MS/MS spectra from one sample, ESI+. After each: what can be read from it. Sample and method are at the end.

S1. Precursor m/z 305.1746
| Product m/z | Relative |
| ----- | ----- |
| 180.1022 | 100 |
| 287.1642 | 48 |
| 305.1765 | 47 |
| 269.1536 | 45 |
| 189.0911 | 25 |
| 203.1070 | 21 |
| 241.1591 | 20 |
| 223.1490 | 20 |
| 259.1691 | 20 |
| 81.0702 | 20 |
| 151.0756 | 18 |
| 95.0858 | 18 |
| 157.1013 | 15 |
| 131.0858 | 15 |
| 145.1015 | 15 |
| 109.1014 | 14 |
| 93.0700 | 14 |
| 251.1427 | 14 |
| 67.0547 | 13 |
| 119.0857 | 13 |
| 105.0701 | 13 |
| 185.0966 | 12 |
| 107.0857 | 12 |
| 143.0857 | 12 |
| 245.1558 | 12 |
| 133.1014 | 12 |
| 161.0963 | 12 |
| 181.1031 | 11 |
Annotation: Composition C18H25O4+; not identified further. Confidence 1.00. tR 232 s.
Fragment ions: 67.0547 C5H7+; 81.0702 C6H9+; 93.0700 C7H9+; 95.0858 C7H11+; 105.0701 C8H9+; 107.0857 C8H11+ (loss of C10H14O4); 109.1014 C8H13+ (loss of C10H12O4); 119.0857 C9H11+ (loss of C9H14O4); 131.0858 C10H11+ (loss of C8H14O4); 133.1014 C10H13+ (loss of C8H12O4); 143.0857 C11H11+ (loss of C7H14O4); 145.1015 C11H13+ (loss of C7H12O4); 151.0756 C9H11O2+ (loss of C9H14O2); 157.1013 C12H13+ (loss of C6H12O4); 161.0963 C11H13O+ (loss of C7H12O3); 185.0966 C13H13O+ (loss of C5H12O3); 189.0911 C12H13O2+ (loss of C6H12O2); 203.1070 C13H15O2+ (loss of C5H10O2); 223.1490 C17H19+ (loss of CH6O4); 241.1591 C17H21O+ (loss of CH2O2 + H2O); 251.1427 C18H19O+ (loss of 3 H2O); 259.1691 C17H23O2+ (loss of CH2O2); 269.1536 C18H21O2+ (loss of 2 H2O); 287.1642 C18H23O3+ (loss of H2O); 305.1765 C18H25O4+ (precursor)

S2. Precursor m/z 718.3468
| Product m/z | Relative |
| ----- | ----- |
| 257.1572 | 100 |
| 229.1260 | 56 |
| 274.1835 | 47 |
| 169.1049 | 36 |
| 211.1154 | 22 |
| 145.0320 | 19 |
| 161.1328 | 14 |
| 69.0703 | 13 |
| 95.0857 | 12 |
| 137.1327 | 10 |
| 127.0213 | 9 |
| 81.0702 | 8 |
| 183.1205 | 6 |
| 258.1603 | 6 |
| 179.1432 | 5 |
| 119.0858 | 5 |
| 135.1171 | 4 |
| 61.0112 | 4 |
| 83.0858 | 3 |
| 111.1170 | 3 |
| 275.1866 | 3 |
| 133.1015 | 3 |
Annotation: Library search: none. Tentative formulas, best first: C34H56NO13S+ (97% of fragment height). Under C34H56NO13S+: assigned ions: 274.1835 C14H28NO2S+, 257.1572 C14H25O2S+, 229.1260 C12H21O2S+, 211.1154 C12H19OS+, 183.1205 C11H19S+, 179.1432 C12H19O+, 169.1049 C10H17S+, 161.1328 C12H17+, 145.0320 C6H9O2S+, 137.1327 C10H17+, 127.0213 C6H7OS+, 119.0858 C9H11+, 95.0857 C7H11+, 81.0702 C6H9+, 69.0703 C5H9+. tR 234 s.

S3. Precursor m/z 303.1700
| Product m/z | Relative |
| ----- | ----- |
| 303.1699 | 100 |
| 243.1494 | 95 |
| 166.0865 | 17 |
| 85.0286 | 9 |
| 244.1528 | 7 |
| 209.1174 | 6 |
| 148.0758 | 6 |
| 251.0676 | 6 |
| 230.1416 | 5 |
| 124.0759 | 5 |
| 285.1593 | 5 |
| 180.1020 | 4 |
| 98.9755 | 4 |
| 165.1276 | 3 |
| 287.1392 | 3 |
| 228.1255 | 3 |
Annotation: [M+H]+ of C17H22N2O3; a weak lead is CCC1=C(C)C(=O)NC1=Cc1[nH]c(C)c(CCC(=O)O)c1C or something close to it. Class: Tetrapyrroles and derivatives. Confidence 0.51. tR 235 s.
Chance of each structure for C17H22N2O3 [M+H]+: CCC1=C(C)C(=O)NC1=Cc1[nH]c(C)c(CCC(=O)O)c1C 0.29; CCC1=C(CC)C(=Cc2[nH]cc(CCC(=O)O)c2C)NC1=O 0.05; CCC1=C(C)C(=O)NC1=Cc1cc(C)c(CCCC(=O)O)[nH]1 0.04; something else 0.62
Fragment ions: 85.0286 C4H5O2+; 124.0759 C7H10NO+ (loss of C10H13NO2); 148.0758 C9H10NO+ (loss of C8H13NO2); 166.0865 C9H12NO2+ (loss of C8H11NO); 180.1020 C10H14NO2+ (loss of C7H9NO); 209.1174 C12H17O3+ (loss of C5H6N2); 243.1494 C15H19N2O+ (loss of C2H4O2); 285.1593 C17H21N2O2+ (loss of H2O); 303.1699 C17H23N2O3+ (precursor)

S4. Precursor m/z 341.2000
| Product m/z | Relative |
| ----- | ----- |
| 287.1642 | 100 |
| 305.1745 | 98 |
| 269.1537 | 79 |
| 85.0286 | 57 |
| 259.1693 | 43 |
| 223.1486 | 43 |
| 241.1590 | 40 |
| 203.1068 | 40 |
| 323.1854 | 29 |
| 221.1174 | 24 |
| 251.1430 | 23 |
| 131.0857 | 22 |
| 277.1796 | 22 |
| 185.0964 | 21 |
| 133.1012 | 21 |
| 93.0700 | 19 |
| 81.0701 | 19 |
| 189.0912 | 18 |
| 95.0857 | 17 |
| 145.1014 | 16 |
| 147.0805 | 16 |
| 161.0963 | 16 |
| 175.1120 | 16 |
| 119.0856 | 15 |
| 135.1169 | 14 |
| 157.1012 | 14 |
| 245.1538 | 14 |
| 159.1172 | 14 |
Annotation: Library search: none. No formula scored well. Fragments with one fitting formula: 159.1172 C12H15+, 157.1012 C12H13+, 145.1014 C11H13+, 135.1169 C10H15+, 133.1012 C10H13+, 131.0857 C10H11+, 119.0856 C9H11+, 95.0857 C7H11+, 93.0700 C7H9+, 85.0286 C4H5O2+, 81.0701 C6H9+. tR 233 s.

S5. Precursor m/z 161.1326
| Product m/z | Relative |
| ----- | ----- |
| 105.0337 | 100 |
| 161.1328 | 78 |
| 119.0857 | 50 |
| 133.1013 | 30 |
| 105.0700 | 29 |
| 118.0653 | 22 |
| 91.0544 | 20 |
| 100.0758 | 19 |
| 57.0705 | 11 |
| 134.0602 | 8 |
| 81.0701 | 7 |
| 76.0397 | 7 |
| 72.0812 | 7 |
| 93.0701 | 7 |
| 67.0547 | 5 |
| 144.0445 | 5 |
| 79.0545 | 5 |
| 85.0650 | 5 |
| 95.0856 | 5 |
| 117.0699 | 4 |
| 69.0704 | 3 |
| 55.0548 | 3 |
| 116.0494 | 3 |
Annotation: Ion formula probably C12H17+. tR 237 s.

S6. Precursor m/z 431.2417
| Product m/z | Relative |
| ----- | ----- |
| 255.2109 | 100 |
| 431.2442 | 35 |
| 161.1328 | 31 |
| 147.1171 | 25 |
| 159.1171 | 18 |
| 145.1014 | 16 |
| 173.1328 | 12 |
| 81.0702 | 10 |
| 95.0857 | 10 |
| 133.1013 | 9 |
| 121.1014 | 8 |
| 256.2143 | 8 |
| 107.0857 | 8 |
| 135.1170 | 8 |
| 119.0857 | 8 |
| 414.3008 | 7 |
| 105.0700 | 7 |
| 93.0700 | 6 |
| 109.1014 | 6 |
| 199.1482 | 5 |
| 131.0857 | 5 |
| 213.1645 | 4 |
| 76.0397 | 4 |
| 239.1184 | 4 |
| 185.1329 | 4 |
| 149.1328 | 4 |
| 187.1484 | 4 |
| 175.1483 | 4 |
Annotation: [M+H-2H2O]+ of C25H38O8; probably Androsterone glucuronide, CC12CCC3C(CCC4CC(OC5OC(C(=O)O)C(O)C(O)C5O)CCC43C)C1CCC2=O or a near isomer. Class: Steroids and steroid derivatives. Confidence 0.81. tR 235 s.
Chance of each structure for C25H38O8 [M+H-2H2O]+: Androsterone glucuronide, CC12CCC3C(CCC4CC(OC5OC(C(=O)O)C(O)C(O)C5O)CCC43C)C1CCC2=O 0.81; 5alpha-dihydrotestosterone 17-O-(beta-glucuronate), CC12CCC(=O)CC1CCC1C2CCC2(C)C(OC3OC(C(=O)O)C(O)C(O)C3O)CCC12 0.06; something else 0.13
Fragment ions: 81.0702 C6H9+; 93.0700 C7H9+; 95.0857 C7H11+; 105.0700 C8H9+; 107.0857 C8H11+; 109.1014 C8H13+; 119.0857 C9H11+; 121.1014 C9H13+; 131.0857 C10H11+; 133.1013 C10H13+; 135.1170 C10H15+; 145.1014 C11H13+; 147.1171 C11H15+; 159.1171 C12H15+; 161.1328 C12H17+; 173.1328 C13H17+; 199.1482 C15H19+; 213.1645 C16H21+; 255.2109 C19H27+ (loss of C6H8O6); 431.2442 C25H35O6+ (precursor)

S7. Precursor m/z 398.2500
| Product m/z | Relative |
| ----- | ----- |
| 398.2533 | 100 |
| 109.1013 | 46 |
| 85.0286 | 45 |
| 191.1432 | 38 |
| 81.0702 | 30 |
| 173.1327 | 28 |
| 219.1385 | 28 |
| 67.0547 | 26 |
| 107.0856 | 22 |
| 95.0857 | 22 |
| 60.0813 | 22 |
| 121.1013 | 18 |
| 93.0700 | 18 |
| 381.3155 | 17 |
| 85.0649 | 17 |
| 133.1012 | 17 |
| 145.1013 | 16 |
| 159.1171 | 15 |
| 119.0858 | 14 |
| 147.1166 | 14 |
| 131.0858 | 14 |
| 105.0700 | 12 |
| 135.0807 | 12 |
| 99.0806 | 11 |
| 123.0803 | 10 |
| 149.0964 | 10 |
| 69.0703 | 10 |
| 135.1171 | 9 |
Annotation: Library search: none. No formula scored well. Fragments with one fitting formula: 173.1327 C13H17+, 159.1171 C12H15+, 149.0964 C10H13O+, 147.1166 C11H15+, 145.1013 C11H13+, 135.1171 C10H15+, 135.0807 C9H11O+, 133.1012 C10H13+, 131.0858 C10H11+, 121.1013 C9H13+, 119.0858 C9H11+, 109.1013 C8H13+, 107.0856 C8H11+, 105.0700 C8H9+, 99.0806 C6H11O+, 95.0857 C7H11+, 93.0700 C7H9+, 85.0649 C5H9O+, 85.0286 C4H5O2+, 81.0702 C6H9+, 69.0703 C5H9+, 67.0547 C5H7+, 60.0813 C3H10N+. Possible markers: 85.0286 (the acylcarnitine marker). tR 236 s.

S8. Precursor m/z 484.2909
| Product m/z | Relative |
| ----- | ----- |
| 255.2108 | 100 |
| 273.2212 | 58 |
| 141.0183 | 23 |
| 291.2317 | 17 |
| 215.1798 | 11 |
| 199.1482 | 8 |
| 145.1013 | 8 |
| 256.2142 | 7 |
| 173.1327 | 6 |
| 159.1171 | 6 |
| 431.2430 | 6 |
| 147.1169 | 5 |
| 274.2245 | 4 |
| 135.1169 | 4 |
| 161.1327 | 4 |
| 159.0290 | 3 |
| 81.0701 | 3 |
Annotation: [M+NH4]+ of C25H38O8; probably Androsterone glucuronide, CC12CCC3C(CCC4CC(OC5OC(C(=O)O)C(O)C(O)C5O)CCC43C)C1CCC2=O or a near isomer. Confidence 0.75. tR 234 s.
Chance of each structure for C25H38O8 [M+NH4]+: Androsterone glucuronide, CC12CCC3C(CCC4CC(OC5OC(C(=O)O)C(O)C(O)C5O)CCC43C)C1CCC2=O 0.75; 5alpha-dihydrotestosterone 17-O-(beta-glucuronate), CC12CCC(=O)CC1CCC1C2CCC2(C)C(OC3OC(C(=O)O)C(O)C(O)C3O)CCC12 0.05; something else 0.20
Fragment ions: 135.1169 C10H15+; 141.0183 C6H5O4+; 145.1013 C11H13+; 147.1169 C11H15+; 159.1171 C12H15+; 173.1327 C13H17+; 199.1482 C15H19+; 215.1798 C16H23+; 255.2108 C19H27+; 273.2212 C19H29O+; 291.2317 C19H31O2+ (loss of C6H11NO6); 431.2430 C25H35O6+ (loss of 2 H2O + NH3)

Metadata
Organism: Homo sapiens
MS platform: Q Exactive
Material: urine
Method: C18 positive ESI, Q Exactive
Extract: methanol
Clinical group: healthy
Dataset: Amerindians UrbanizationGradient
